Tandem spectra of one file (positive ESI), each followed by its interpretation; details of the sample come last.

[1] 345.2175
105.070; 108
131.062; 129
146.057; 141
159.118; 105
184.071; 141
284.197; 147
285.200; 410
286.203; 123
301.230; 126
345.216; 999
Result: By mass alone: 105.070 C8H9+. RT = 3.6 min

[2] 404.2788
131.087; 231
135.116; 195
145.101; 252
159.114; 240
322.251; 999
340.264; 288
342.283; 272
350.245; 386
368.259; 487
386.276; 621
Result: Best ion formula, uncertain: C24H38NO4+. RT = 3.7 min

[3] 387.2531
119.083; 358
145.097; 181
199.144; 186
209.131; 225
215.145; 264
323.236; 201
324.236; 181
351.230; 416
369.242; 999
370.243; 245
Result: The ion is C24H35O4+. Much of the strong signal is not assigned to this ion. RT = 3.6 min

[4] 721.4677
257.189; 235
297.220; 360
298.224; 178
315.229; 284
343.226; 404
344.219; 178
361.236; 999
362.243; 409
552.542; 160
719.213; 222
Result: Possibly a dimer of the ion at 361.236. RT = 3.5 min

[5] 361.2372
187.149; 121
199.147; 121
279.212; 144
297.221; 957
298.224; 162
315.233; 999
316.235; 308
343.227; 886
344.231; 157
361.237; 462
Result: The ion is C22H33O4+. A better scan would help confirm this. RT = 3.6 min

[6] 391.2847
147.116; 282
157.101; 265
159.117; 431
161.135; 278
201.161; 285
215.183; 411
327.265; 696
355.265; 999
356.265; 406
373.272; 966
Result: The ion is C24H39O4+. RT = 3.7 min.
Peaks: m/z 147.116 C11H15+; m/z 157.101 C12H13+; m/z 159.117 C12H15+; m/z 327.265 C23H35O+ (CH2O2 + H2O lost); m/z 373.272 C24H37O3+ (H2O lost)

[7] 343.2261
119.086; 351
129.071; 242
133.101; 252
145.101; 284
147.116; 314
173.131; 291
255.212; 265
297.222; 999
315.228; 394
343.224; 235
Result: Best ion formula, uncertain: C22H31O3+. Another ion of the same compound would help confirm this. RT = 3.5 min

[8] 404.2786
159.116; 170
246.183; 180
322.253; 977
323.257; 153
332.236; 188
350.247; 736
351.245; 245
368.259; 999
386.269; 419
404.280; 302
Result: Likely formula C24H37NO4 ([M+H]+, ion C24H38NO4+). Class: Steroids and steroid derivatives. RT = 3.7 min.
Peaks: m/z 159.116 C12H15+; m/z 246.183 C16H24NO+ (C8H14O3 lost); m/z 322.253 C23H32N+ (CH6O4 lost); m/z 332.236 C24H30N+ (H8O4 lost); m/z 350.247 C24H32NO+ (3 H2O lost); m/z 386.269 C24H36NO3+ (H2O lost); m/z 404.280 C24H38NO4+ precursor

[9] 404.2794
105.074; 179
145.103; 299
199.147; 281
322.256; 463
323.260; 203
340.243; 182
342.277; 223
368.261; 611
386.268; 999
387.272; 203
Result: Best ion formula, uncertain: C24H38NO4+. RT = 3.7 min

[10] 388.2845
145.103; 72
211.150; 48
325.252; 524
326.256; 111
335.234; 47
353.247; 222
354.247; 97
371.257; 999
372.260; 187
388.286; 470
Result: Tentative formulas, best first: C24H38NO3+ (score 0.92, explains 49%). If C24H38NO3+: fragment formulas: 371.257 C24H35O3+, 353.247 C24H33O2+, 335.234 C24H31O+, 325.252 C23H33O+. Losses from the precursor: NH3 to 371.257, H2O + NH3 to 353.247. RT = 3.5 min

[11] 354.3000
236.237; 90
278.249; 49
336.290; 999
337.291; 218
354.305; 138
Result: Likely formula C21H39NO3 ([M+H]+, ion C21H40NO3+). A better scan would help confirm this. RT = 3.7 min.
Peaks: m/z 236.237 C16H30N+ (C5H10O3 lost); m/z 336.290 C21H38NO2+ (H2O lost)

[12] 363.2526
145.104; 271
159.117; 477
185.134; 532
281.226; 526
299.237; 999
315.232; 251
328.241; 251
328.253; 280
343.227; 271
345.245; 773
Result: The ion is C22H35O4+. RT = 3.5 min

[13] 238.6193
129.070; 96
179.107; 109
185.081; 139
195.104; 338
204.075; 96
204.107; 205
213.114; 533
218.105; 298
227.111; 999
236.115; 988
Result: Unassigned. RT = 3.5 min

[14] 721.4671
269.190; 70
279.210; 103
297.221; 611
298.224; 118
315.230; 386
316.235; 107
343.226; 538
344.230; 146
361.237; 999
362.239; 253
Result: Best ion formula, uncertain: C44H65O8+. RT = 3.5 min.
Peaks: m/z 269.190 C19H25O+; m/z 279.210 C21H27+; m/z 297.221 C21H29O+; m/z 315.230 C21H31O2+; m/z 343.226 C22H31O3+; m/z 361.237 C22H33O4+

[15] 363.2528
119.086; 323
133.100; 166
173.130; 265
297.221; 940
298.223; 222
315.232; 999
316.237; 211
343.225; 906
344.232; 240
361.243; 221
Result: The ion is C22H35O4+. RT = 3.5 min

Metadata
Source: Homo sapiens
Mass spectrometer: maXis
Clinical group: healthy
Method: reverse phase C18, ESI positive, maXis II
Material: feces
Extract: methanol-water (1:1)
Dataset: twin study
MassIVE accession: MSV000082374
